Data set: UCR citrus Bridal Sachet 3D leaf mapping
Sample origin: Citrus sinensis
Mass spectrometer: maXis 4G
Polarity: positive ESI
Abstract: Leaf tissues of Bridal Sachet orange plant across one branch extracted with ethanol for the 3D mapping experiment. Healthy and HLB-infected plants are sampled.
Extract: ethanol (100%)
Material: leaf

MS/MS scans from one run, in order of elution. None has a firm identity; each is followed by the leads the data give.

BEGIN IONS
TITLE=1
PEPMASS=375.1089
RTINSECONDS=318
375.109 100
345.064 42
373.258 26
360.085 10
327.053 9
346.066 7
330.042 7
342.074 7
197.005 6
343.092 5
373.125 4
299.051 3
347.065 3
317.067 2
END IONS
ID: Composition C19H19O8+; not identified further. A better scan would help confirm this.

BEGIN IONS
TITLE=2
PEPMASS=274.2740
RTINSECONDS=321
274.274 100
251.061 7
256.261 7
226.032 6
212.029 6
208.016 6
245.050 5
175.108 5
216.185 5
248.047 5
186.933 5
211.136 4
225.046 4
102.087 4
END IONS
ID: Ion formula probably C16H36NO2+.

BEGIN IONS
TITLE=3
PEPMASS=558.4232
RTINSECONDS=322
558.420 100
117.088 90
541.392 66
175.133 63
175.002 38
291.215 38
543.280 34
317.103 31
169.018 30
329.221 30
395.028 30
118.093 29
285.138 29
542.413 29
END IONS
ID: Composition C27H60NO10+; not identified further. A better scan would help confirm this. Much of the strong signal is not assigned to this ion.

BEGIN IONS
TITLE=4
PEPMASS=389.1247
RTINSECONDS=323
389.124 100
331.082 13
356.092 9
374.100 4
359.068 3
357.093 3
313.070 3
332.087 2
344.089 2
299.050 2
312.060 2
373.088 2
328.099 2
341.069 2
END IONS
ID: Likely Artemetin, COc1ccc(-c2oc3cc(OC)c(OC)c(O)c3c(=O)c2OC)cc1OC or a close isomer (C20H20O8, [M+H]+). Class: Flavonoids. (p = 0.80).
Possible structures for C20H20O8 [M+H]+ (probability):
  Artemetin, COc1ccc(-c2oc3cc(OC)c(OC)c(O)c3c(=O)c2OC)cc1OC 0.35
  COc1cc(OC)cc(-c2oc3cc(OC)c(O)c(OC)c3c(=O)c2OC)c1 0.07
  COc1cc2oc(-c3ccc(OC)c(OC)c3O)c(OC)c(=O)c2cc1OC 0.04
  Marionol, COc1ccc(-c2oc3cc(OC)c(OC)c(OC)c3c(=O)c2O)cc1OC 0.03
  Grantiodin, COc1ccc(OC)c(-c2oc3cc(OC)c(OC)c(O)c3c(=O)c2OC)c1 0.03
  something else 0.48
Peaks:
  313.070 = C17H13O6+ (C3H8O2 lost)
  331.082 = C17H15O7+ (C3H6O lost)
  373.088 = C19H17O8+ (CH4 lost)
  389.124 = C20H21O8+ (precursor)

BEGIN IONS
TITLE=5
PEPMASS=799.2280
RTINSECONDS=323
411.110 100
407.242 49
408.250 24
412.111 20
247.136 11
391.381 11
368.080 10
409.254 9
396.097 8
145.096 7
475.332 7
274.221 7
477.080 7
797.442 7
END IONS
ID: Composition C40H40NaO16+; not identified further. A better scan would help confirm this.

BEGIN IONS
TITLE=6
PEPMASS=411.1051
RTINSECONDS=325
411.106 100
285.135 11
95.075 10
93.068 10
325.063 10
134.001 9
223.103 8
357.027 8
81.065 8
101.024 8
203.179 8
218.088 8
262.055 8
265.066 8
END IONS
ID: Ion formula probably C20H20NaO8+. A better scan would help confirm this.

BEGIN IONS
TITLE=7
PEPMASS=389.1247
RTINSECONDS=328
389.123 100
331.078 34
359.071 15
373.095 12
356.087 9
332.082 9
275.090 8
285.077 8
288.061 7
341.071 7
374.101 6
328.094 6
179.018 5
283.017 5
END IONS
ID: Likely formula C20H20O8 ([M+H]+, ion C20H21O8+). Class: Flavonoids. (p = 0.86).
Peaks:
  179.018 = C5H7O7+
  275.090 = C15H15O5+ (C5H6O3 lost)
  285.077 = C16H13O5+ (C4H8O3 lost)
  331.078 = C17H15O7+ (C3H6O lost)
  359.071 = C18H15O8+ (C2H6 lost)
  389.123 = C20H21O8+ (precursor)

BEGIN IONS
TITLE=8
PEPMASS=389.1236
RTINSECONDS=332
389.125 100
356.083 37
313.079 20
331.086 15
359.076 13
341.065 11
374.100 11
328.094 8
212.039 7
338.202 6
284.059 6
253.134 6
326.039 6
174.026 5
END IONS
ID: Composition C20H21O8+; not identified further. A better scan would help confirm this.

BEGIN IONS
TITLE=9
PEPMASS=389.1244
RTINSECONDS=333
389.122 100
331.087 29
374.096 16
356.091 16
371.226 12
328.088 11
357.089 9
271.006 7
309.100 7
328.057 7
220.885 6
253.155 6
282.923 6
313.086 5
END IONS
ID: Ion formula probably C20H21O8+. A better scan would help confirm this.

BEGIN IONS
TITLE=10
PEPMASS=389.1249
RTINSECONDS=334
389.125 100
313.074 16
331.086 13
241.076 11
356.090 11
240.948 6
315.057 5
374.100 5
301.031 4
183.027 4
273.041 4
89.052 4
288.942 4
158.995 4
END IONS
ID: Composition C20H21O8+; not identified further. A better scan would help confirm this.

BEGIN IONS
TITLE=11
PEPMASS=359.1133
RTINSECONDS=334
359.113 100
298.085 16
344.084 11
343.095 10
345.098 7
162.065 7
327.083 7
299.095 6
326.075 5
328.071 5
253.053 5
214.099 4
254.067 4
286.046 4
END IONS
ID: Likely formula C19H18O7 ([M+H]+, ion C19H19O7+).

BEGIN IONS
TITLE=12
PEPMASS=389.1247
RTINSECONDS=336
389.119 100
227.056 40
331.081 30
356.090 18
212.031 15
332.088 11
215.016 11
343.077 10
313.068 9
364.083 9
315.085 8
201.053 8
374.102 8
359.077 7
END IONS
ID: Ion formula probably C20H21O8+. A better scan would help confirm this. (p = 0.85).
Peaks:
  201.053 = C12H9O3+ (C8H12O5 lost)
  227.056 = C10H11O6+ (C10H10O2 lost)
  313.068 = C17H13O6+ (C3H8O2 lost)
  315.085 = C17H15O6+ (C3H6O2 lost)
  331.081 = C17H15O7+ (C3H6O lost)
  343.077 = C18H15O7+ (C2H6O lost)
  359.077 = C18H15O8+ (C2H6 lost)
  389.119 = C20H21O8+ (precursor)

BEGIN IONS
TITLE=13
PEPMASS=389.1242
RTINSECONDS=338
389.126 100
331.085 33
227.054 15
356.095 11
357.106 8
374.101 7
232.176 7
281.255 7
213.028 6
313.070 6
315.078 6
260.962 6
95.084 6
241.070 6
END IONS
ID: Composition C20H21O8+; not identified further. A better scan would help confirm this.

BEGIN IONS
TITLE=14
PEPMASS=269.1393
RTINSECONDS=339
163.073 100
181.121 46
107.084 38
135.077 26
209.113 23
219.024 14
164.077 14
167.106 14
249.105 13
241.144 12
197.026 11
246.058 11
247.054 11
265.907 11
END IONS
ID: Composition C14H21O5+; not identified further. A better scan would help confirm this. Much of the strong signal is not assigned to this ion.

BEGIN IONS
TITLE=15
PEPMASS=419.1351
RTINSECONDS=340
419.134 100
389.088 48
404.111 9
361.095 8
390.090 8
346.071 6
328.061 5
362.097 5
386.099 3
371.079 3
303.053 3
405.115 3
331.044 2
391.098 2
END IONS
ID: Tentatively 7-Hydroxy-3,3',4',5,6,8-hexamethoxyflavone, COc1ccc(-c2oc3c(OC)c(O)c(OC)c(OC)c3c(=O)c2OC)cc1OC or a related isomer (C21H22O9, [M+H]+). Class: Flavonoids. (p = 0.53).
Possible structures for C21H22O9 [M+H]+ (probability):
  COc1ccc(-c2oc3c(OC)c(OC)c(OC)c(O)c3c(=O)c2OC)cc1OC 0.30
  Natsudaidain, COc1ccc(-c2oc3c(OC)c(OC)c(OC)c(OC)c3c(=O)c2O)cc1OC 0.07
  7-Hydroxy-3,3',4',5,6,8-hexamethoxyflavone, COc1ccc(-c2oc3c(OC)c(O)c(OC)c(OC)c3c(=O)c2OC)cc1OC 0.05
  Gardenin A, COc1cc(-c2cc(=O)c3c(O)c(OC)c(OC)c(OC)c3o2)cc(OC)c1OC 0.03
  something else 0.55
Peaks:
  331.044 = C16H11O8+ (C5H12O lost)
  389.088 = C19H17O9+ (C2H6 lost)
  391.098 = C19H19O9+ (C2H4 lost)
  419.134 = C21H23O9+ (precursor)

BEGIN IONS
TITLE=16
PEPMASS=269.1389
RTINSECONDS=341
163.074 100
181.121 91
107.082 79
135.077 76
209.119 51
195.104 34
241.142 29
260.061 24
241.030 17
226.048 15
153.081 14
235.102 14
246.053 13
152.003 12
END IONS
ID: Composition C14H21O5+; not identified further. A better scan would help confirm this. Much of the strong signal is not assigned to this ion.

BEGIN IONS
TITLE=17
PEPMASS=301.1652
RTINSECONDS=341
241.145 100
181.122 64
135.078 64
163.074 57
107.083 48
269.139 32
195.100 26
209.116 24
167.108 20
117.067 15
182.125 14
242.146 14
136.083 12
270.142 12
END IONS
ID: Likely formula C15H24O6 ([M+H]+, ion C15H25O6+). A better scan would help confirm this. (p = 0.91).
Peaks:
  163.074 = C10H11O2+ (C5H14O4 lost)
  181.122 = C11H17O2+ (C4H8O4 lost)
  195.100 = C11H15O3+ (C4H10O3 lost)
  209.116 = C12H17O3+ (C3H8O3 lost)
  241.145 = C13H21O4+ (C2H4O2 lost)
  269.139 = C14H21O5+ (CH4O lost)

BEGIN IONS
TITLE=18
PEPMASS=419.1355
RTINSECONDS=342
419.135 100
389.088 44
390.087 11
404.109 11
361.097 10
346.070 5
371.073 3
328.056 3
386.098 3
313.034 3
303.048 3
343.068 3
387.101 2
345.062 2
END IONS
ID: Tentatively 7-Hydroxy-3,3',4',5,6,8-hexamethoxyflavone, COc1ccc(-c2oc3c(OC)c(O)c(OC)c(OC)c3c(=O)c2OC)cc1OC or a related isomer (C21H22O9, [M+H]+). Class: Flavonoids. (p = 0.52).
Possible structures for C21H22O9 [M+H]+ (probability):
  COc1ccc(-c2oc3c(OC)c(OC)c(OC)c(O)c3c(=O)c2OC)cc1OC 0.30
  Natsudaidain, COc1ccc(-c2oc3c(OC)c(OC)c(OC)c(OC)c3c(=O)c2O)cc1OC 0.07
  7-Hydroxy-3,3',4',5,6,8-hexamethoxyflavone, COc1ccc(-c2oc3c(OC)c(O)c(OC)c(OC)c3c(=O)c2OC)cc1OC 0.05
  Gardenin A, COc1cc(-c2cc(=O)c3c(O)c(OC)c(OC)c(OC)c3o2)cc(OC)c1OC 0.03
  something else 0.55
Peaks:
  303.048 = C15H11O7+ (C6H12O2 lost)
  345.062 = C17H13O8+ (C4H10O lost)
  371.073 = C19H15O8+ (C2H8O lost)
  389.088 = C19H17O9+ (C2H6 lost)
  419.135 = C21H23O9+ (precursor)

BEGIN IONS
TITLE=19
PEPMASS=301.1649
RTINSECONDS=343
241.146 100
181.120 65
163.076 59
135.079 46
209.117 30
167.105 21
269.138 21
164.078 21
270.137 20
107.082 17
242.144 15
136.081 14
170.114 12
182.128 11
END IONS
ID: Likely formula C15H24O6 ([M+H]+, ion C15H25O6+). A better scan would help confirm this. (p = 0.91).
Peaks:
  135.079 = C9H11O+ (C6H14O5 lost)
  163.076 = C10H11O2+ (C5H14O4 lost)
  167.105 = C10H15O2+ (C5H10O4 lost)
  181.120 = C11H17O2+ (C4H8O4 lost)
  209.117 = C12H17O3+ (C3H8O3 lost)
  269.138 = C14H21O5+ (CH4O lost)

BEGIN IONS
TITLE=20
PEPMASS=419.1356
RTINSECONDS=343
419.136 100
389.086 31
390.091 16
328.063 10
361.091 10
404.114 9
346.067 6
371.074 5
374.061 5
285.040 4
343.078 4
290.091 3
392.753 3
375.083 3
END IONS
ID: Tentatively COc1ccc(-c2oc3c(OC)c(OC)c(OC)c(O)c3c(=O)c2OC)cc1OC or a related isomer (C21H22O9, [M+H]+). Class: Flavonoids. (p = 0.58).
Peaks:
  285.040 = C15H9O6+ (C6H14O3 lost)
  343.078 = C18H15O7+ (C3H8O2 lost)
  361.091 = C18H17O8+ (C3H6O lost)
  371.074 = C19H15O8+ (C2H8O lost)
  389.086 = C19H17O9+ (C2H6 lost)
  419.136 = C21H23O9+ (precursor)

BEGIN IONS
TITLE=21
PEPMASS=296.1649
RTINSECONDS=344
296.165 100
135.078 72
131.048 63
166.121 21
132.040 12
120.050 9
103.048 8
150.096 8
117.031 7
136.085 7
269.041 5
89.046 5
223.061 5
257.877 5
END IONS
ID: Ion formula probably C19H22NO2+. A better scan would help confirm this.

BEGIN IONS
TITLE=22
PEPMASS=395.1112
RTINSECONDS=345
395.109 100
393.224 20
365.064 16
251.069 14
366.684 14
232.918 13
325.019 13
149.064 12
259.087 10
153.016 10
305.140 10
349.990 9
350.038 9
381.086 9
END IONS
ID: Composition C20H20NaO7+; not identified further. A better scan would help confirm this.

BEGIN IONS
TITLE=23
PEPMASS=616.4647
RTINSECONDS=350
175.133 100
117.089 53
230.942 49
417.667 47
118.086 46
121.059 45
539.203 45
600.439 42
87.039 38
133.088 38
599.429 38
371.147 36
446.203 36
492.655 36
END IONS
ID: Ion formula probably C30H66NO11+. A better scan would help confirm this.

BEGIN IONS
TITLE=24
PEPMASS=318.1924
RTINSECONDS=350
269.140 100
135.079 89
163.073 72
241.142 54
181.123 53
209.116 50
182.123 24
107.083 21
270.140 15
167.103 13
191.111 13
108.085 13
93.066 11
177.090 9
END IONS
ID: Composition C15H28NO6+; not identified further. A better scan would help confirm this.

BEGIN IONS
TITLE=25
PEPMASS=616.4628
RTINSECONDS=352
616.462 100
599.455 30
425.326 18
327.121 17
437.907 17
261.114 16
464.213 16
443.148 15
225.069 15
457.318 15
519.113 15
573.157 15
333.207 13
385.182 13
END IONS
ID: Ion formula probably C30H66NO11+. A better scan would help confirm this.

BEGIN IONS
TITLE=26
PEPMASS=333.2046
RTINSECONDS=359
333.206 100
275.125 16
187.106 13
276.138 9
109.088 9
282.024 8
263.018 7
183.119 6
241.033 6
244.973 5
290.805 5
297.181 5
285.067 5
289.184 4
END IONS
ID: Ion formula probably C20H29O4+. A better scan would help confirm this.

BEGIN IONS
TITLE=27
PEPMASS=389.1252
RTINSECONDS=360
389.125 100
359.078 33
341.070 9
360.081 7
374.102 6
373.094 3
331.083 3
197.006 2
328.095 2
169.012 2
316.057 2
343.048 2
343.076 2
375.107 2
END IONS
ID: Composition C20H21O8+; not identified further. A better scan would help confirm this.

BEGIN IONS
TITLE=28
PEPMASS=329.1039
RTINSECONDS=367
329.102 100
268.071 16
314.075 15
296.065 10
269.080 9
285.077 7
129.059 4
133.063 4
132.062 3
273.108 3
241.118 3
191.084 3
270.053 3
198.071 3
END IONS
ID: Likely formula C18H16O6 ([M+H]+, ion C18H17O6+). (p = 0.86).
Possible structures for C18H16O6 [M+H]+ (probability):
  COc1ccc(-c2cc(=O)c3c(OC)c(O)c(OC)cc3o2)cc1 0.05
  COc1ccc(-c2cc(=O)c3c(OC)c(O)c(CO)cc3o2)cc1 0.05
  COc1cc(-c2cc(=O)c3c(O)c(O)c(OC)cc3o2)ccc1C 0.04
  something else 0.86
Peaks:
  191.084 = C15H11+ (C3H6O6 lost)
  269.080 = C16H13O4+ (C2H4O2 lost)
  285.077 = C16H13O5+ (C2H4O lost)
  329.102 = C18H17O6+ (precursor)

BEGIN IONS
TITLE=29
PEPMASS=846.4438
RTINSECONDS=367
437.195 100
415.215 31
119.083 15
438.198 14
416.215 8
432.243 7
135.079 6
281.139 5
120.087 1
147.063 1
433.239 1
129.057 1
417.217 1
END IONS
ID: Ion formula probably C48H64NO12+. This ion alone may not settle the call. (p = 0.77).
Peaks:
  135.079 = C9H11O+
  281.139 = C15H21O5+
  415.215 = C17H35O11+
  432.243 = C17H38NO11+
  437.195 = C26H29O6+
